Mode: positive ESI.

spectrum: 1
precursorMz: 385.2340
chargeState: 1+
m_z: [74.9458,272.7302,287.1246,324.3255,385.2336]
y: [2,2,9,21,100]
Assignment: Ion formula probably C22H34NaO4+. Elutes at 541 s.

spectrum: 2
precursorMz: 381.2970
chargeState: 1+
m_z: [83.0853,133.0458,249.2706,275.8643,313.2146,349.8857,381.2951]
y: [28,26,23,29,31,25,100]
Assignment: The ion is C21H42NaO4+. Another ion of the same compound would help confirm this. Elutes at 539 s.

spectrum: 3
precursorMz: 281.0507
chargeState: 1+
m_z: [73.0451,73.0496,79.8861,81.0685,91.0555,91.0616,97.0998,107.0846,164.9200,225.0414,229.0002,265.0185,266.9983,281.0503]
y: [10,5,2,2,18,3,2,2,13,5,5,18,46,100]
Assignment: Reads as siloxane background ion. Elutes at 541 s.

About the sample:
Organism: Homo sapiens
Instrument: Thermo Q Exactive Orbitrap
Material: lung cancer cells
Method: reversed phase C18, positive mode
Time: 24 hours
Genotype: wild type
Strain: A549
Sample metadata: treatment: 10pc FBS and [U-13C6] glucose
Study: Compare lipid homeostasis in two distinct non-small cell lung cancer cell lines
